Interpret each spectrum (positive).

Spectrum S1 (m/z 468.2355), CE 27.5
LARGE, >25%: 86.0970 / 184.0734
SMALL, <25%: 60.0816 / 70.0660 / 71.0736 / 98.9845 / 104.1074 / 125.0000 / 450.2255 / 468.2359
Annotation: A weak lead: LPC 12:2;O2, C20H38NO9P, [M+H]+. (p = 0.77).
Fragment ions: 60.0816 = C3H10N+ | 86.0970 = C5H12N+ | 104.1074 = C5H14NO+ | 125.0000 = C2H6O4P+ | 184.0734 = C5H15NO4P+ | 468.2359 = precursor

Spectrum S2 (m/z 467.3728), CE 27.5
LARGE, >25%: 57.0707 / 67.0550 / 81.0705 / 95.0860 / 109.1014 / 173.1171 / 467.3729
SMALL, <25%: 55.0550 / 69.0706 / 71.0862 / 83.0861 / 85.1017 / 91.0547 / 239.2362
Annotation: Ion formula probably C28H51O5+. (p = 0.81).
Fragment ions: 55.0550 = C4H7+ | 57.0707 = C4H9+ | 67.0550 = C5H7+ | 69.0706 = C5H9+ | 71.0862 = C5H11+ | 81.0705 = C6H9+ | 83.0861 = C6H11+ | 85.1017 = C6H13+ | 91.0547 = C7H7+ | 95.0860 = C7H11+ | 109.1014 = C8H13+ | 173.1171 = C9H17O3+ | 467.3729 = precursor

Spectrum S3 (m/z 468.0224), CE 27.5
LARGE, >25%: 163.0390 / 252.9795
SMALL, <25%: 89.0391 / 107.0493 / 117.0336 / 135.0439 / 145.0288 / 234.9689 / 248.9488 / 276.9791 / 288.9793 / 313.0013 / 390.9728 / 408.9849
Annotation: Small ions: 107.0493 C7H7O+, 89.0391 C7H5+. Formula: undetermined. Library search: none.

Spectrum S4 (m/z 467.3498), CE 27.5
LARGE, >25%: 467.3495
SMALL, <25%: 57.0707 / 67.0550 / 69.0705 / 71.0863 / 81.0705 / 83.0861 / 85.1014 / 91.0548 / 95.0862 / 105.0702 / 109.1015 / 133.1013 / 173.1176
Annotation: Small ions: 173.1176 C9H17O3+, 133.1013 C10H13+, 109.1015 C8H13+, 105.0702 C8H9+, 95.0862 C7H11+, 91.0548 C7H7+, 85.1014 C6H13+, 83.0861 C6H11+, 81.0705 C6H9+, 69.0705 C5H9+. Formula: undetermined. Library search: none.

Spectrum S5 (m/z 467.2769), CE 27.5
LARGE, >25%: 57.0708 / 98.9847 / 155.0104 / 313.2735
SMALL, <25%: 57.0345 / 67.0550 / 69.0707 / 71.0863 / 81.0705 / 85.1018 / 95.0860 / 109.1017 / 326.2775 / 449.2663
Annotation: Ion formula probably C22H44O8P+. (p = 0.68).
Fragment ions: 57.0345 = C3H5O+ | 57.0708 = C4H9+ | 67.0550 = C5H7+ | 69.0707 = C5H9+ | 71.0863 = C5H11+ | 81.0705 = C6H9+ | 85.1018 = C6H13+ | 95.0860 = C7H11+ | 98.9847 = H4O4P+ | 109.1017 = C8H13+ | 155.0104 = C3H8O5P+ | 449.2663 = C22H42O7P+ loss of H2O

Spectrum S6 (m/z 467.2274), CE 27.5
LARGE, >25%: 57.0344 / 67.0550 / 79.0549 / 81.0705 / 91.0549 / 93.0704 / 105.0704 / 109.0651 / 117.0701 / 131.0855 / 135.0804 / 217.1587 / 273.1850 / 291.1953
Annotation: Ion formula probably C24H35O9+. (p = 0.83).
Fragment ions: 57.0344 = C3H5O+ | 67.0550 = C5H7+ | 79.0549 = C6H7+ | 81.0705 = C6H9+ | 91.0549 = C7H7+ | 93.0704 = C7H9+ | 105.0704 = C8H9+ | 109.0651 = C7H9O+ | 117.0701 = C9H9+ | 131.0855 = C10H11+ | 135.0804 = C9H11O+ | 217.1587 = C15H21O+ | 273.1850 = C18H25O2+ | 291.1953 = C18H27O3+

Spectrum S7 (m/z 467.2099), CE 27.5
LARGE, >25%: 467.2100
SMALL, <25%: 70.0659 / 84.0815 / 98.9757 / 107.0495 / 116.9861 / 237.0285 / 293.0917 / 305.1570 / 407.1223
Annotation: Precursor loses C6H10O5 to 305.1570. Small ions: 107.0495 C7H7O+. Formula: undetermined. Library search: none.

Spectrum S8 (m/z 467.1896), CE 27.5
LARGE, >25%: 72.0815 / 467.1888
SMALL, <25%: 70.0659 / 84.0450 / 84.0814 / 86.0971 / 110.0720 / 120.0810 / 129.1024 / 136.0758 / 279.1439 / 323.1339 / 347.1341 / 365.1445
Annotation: Small ions: 136.0758 C8H10NO+, 129.1024 C6H13N2O+, 120.0810 C8H10N+, 110.0720 C5H8N3+, 86.0971 C5H12N+, 84.0814 C5H10N+, 84.0450 C4H6NO+. Formula: undetermined. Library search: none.

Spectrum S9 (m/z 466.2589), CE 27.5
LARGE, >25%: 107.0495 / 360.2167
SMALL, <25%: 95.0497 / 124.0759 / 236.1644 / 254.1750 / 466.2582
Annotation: Small ions: 124.0759 C7H10NO+, 107.0495 C7H7O+. Formula: undetermined. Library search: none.

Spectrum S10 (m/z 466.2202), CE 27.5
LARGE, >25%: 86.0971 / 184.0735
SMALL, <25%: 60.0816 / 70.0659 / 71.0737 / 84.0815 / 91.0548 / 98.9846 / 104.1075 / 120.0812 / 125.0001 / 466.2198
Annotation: Ion formula probably C20H37NO9P+. (p = 0.75).
Fragment ions: 60.0816 = C3H10N+ | 70.0659 = C4H8N+ | 86.0971 = C5H12N+ | 104.1075 = C5H14NO+ | 125.0001 = C2H6O4P+ | 184.0735 = C5H15NO4P+ | 466.2198 = precursor

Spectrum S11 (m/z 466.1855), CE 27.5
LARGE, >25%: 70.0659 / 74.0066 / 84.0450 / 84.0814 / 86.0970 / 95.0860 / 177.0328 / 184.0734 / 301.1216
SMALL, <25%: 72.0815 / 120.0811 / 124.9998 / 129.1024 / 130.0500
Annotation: Small ions: 130.0500 C5H8NO3+, 129.1024 C6H13N2O+, 120.0811 C8H10N+, 95.0860 C7H11+, 86.0970 C5H12N+, 84.0814 C5H10N+, 84.0450 C4H6NO+, 72.0815 C4H10N+. Ranked ion formulas (unconfirmed): C18H32N3O9S+ (score 0.49, explains 88%). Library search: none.

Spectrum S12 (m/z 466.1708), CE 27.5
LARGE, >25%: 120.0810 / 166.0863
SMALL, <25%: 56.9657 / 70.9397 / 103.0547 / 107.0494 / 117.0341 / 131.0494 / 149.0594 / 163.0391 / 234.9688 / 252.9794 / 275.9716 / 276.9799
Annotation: Small ions: 120.0810 C8H10N+, 107.0494 C7H7O+, 103.0547 C8H7+. Formula: undetermined. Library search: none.

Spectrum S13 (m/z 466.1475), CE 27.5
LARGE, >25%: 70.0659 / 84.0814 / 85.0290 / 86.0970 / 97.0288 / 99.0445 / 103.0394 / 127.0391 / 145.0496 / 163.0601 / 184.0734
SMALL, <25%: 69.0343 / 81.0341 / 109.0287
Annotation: Small ions: 127.0391 C6H7O3+, 109.0287 C6H5O2+, 103.0394 C4H7O3+, 99.0445 C5H7O2+, 97.0288 C5H5O2+, 86.0970 C5H12N+, 85.0290 C4H5O2+, 84.0814 C5H10N+, 81.0341 C5H5O+. Ranked ion formulas (unconfirmed): C18H29NO11P+ (score 0.28, explains 85%); C23H25NNaO8+ (score 0.18, explains 82%). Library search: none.

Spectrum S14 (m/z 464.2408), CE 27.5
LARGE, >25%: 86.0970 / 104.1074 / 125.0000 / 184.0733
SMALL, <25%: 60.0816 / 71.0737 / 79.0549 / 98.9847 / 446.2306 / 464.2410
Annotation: Ranked ion formulas (unconfirmed): C21H39NO8P+ (score 0.83, explains 80%). If right, neutral C21H38NO8P, [M+H]+. Under C21H39NO8P+: main product ions: 446.2306 C21H37NO7P+, 184.0733 C5H15NO4P+, 125.0000 C2H6O4P+, 104.1074 C5H14NO+, 86.0970 C5H12N+, 60.0816 C3H10N+. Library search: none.

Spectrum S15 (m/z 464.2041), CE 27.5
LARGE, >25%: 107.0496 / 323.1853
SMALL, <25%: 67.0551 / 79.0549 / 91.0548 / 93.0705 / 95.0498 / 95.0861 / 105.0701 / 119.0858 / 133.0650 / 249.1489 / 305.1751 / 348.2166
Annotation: Precursor loses C2H8NO4P to 323.1853. Small ions: 119.0858 C9H11+, 107.0496 C7H7O+, 105.0701 C8H9+, 95.0861 C7H11+, 95.0498 C6H7O+, 93.0705 C7H9+, 91.0548 C7H7+, 79.0549 C6H7+. Ranked ion formulas (unconfirmed): C25H31NNaO6+ (score 0.19, explains 81%). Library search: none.

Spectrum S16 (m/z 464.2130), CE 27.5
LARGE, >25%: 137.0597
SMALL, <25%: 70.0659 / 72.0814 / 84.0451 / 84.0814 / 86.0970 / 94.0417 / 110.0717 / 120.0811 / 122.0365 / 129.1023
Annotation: [M+NH4]+ of C20H30O11; a weak lead is CCC(C)(O)C(O)C(=O)OCc1ccc(OC2OC(CO)C(O)C(O)C2O)c(OC)c1 or something close to it. Class: Organooxygen compounds. (p = 0.64).
Fragment ions: 137.0597 = C8H9O2+
Candidates for C20H30O11 [M+NH4]+, with the chance of each: CCC(C)(O)C(O)C(=O)OCc1ccc(OC2OC(CO)C(O)C(O)C2O)c(OC)c1: 0.31 | not listed: 0.69

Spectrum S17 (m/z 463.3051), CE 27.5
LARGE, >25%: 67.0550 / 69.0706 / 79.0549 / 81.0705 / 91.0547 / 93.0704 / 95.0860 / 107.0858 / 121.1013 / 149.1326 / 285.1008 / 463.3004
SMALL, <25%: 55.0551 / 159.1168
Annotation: Small ions: 159.1168 C12H15+, 149.1326 C11H17+, 121.1013 C9H13+, 107.0858 C8H11+, 95.0860 C7H11+, 93.0704 C7H9+, 91.0547 C7H7+, 81.0705 C6H9+, 79.0549 C6H7+. Formula: undetermined. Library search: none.

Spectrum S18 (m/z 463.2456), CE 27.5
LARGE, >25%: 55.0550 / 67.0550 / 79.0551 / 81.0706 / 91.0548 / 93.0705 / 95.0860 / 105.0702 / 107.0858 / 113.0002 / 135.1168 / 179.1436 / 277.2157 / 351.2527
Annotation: Small ions: 135.1168 C10H15+, 107.0858 C8H11+, 105.0702 C8H9+, 95.0860 C7H11+, 93.0705 C7H9+, 91.0548 C7H7+, 81.0706 C6H9+. Formula: undetermined. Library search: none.

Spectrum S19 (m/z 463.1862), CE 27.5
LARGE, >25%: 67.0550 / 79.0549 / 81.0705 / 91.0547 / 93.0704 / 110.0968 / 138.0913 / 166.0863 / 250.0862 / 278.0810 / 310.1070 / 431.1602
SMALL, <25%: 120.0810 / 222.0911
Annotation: Precursor loses CH4O to 431.1602. Small ions: 138.0913 C8H12NO+, 120.0810 C8H10N+, 110.0968 C7H12N+, 93.0704 C7H9+, 91.0547 C7H7+, 81.0705 C6H9+, 79.0549 C6H7+. Formula: undetermined. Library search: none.

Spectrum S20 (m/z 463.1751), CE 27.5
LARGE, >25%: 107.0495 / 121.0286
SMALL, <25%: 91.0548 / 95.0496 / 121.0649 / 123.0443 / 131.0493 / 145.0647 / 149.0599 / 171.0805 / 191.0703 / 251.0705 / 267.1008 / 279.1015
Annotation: Small ions: 171.0805 C12H11O+, 145.0647 C10H9O+, 123.0443 C7H7O2+, 121.0649 C8H9O+, 107.0495 C7H7O+, 95.0496 C6H7O+, 91.0548 C7H7+. Formula: undetermined. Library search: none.

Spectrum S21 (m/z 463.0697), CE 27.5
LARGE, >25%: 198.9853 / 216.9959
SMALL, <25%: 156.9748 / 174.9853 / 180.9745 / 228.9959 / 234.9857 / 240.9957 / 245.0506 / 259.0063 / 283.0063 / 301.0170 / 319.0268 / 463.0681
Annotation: Precursor loses C6H10O5 to 301.0170, C6H12O6 to 283.0063. Formula: undetermined. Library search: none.

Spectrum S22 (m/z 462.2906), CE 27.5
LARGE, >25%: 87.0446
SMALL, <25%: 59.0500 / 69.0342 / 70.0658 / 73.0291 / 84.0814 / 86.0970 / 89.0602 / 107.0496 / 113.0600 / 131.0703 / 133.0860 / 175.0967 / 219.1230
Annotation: Likely formula C19H40O11 ([M+NH4]+, ion C19H44NO11+). (p = 0.73).
Fragment ions: 59.0500 = C3H7O+ | 69.0342 = C4H5O+ | 73.0291 = C3H5O2+ | 87.0446 = C4H7O2+ | 89.0602 = C4H9O2+ | 107.0496 = C7H7O+ | 113.0600 = C6H9O2+ | 131.0703 = C6H11O3+ | 133.0860 = C6H13O3+ | 175.0967 = C8H15O4+ | 219.1230 = C10H19O5+
Candidates for C19H40O11 [M+NH4]+, with the chance of each: COC(O)COCCOCCOCCOCCOCCOCCOCCOCCO: 0.18 | OCCOCCOCCOCCOCCOCCOCCOCCOCCOCO: 0.05 | not listed: 0.77

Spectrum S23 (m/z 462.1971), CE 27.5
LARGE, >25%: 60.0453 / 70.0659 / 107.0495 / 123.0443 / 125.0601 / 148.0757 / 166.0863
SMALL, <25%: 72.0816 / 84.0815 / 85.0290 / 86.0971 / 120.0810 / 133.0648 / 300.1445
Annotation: Likely formula C20H31NO11 ([M+H]+, ion C20H32NO11+). (p = 0.80).
Fragment ions: 60.0453 = C2H6NO+ | 70.0659 = C4H8N+ | 72.0816 = C4H10N+ | 84.0815 = C5H10N+ | 85.0290 = C4H5O2+ | 86.0971 = C5H12N+ | 107.0495 = C7H7O+ | 120.0810 = C8H10N+ | 123.0443 = C7H7O2+ | 125.0601 = C7H9O2+ | 133.0648 = C9H9O+ | 148.0757 = C9H10NO+ | 166.0863 = C9H12NO2+ | 300.1445 = C14H22NO6+

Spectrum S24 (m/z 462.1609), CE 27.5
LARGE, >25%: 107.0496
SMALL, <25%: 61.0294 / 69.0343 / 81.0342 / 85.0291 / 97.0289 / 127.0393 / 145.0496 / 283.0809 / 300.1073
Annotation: Ion formula probably C19H28NO12+. (p = 0.53).
Fragment ions: 69.0343 = C4H5O+ | 85.0291 = C4H5O2+ | 97.0289 = C5H5O2+ | 107.0496 = C7H7O+ | 145.0496 = C6H9O4+

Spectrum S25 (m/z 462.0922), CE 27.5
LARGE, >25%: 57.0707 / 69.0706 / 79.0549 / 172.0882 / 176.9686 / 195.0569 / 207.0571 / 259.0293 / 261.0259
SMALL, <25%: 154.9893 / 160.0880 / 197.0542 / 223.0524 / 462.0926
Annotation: Small ions: 79.0549 C6H7+, 69.0706 C5H9+. Formula: undetermined. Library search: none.

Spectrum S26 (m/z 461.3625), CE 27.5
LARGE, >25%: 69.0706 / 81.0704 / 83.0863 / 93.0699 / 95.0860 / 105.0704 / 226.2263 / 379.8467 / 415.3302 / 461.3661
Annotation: Ion formula probably C29H49O4+. (p = 0.86).
Fragment ions: 69.0706 = C5H9+ | 81.0704 = C6H9+ | 83.0863 = C6H11+ | 93.0699 = C7H9+ | 95.0860 = C7H11+ | 105.0704 = C8H9+ | 461.3661 = precursor

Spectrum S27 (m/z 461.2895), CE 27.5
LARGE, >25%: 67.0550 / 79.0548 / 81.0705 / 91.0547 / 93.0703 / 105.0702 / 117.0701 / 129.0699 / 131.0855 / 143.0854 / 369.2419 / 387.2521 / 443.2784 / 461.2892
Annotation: Ion formula C27H41O6+; adduct and structure open. (p = 0.99).
Fragment ions: 67.0550 = C5H7+ | 79.0548 = C6H7+ | 81.0705 = C6H9+ | 91.0547 = C7H7+ | 93.0703 = C7H9+ | 105.0702 = C8H9+ | 117.0701 = C9H9+ | 129.0699 = C10H9+ | 131.0855 = C10H11+ | 143.0854 = C11H11+ | 461.2892 = precursor

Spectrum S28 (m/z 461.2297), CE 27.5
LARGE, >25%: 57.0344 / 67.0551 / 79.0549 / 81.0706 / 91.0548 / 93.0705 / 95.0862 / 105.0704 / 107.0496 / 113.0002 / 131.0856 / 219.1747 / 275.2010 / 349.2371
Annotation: Small ions: 131.0856 C10H11+, 107.0496 C7H7O+, 105.0704 C8H9+, 95.0862 C7H11+, 93.0705 C7H9+, 91.0548 C7H7+, 81.0706 C6H9+, 79.0549 C6H7+. Formula: undetermined. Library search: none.

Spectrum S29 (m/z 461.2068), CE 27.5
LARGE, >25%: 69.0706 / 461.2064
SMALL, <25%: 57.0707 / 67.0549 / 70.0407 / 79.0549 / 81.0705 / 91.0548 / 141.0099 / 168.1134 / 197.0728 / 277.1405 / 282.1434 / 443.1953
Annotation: Small ions: 168.1134 C8H14N3O+, 91.0548 C7H7+, 81.0705 C6H9+, 79.0549 C6H7+, 70.0407 C2H4N3+. Formula: undetermined. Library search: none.

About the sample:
Organism listed for the study: Cucurbita moschata
Mass spectrometer: Q Exactive
Title: Reference metabolome of Cucurbita moschata, several tissues, redundant spectra removed
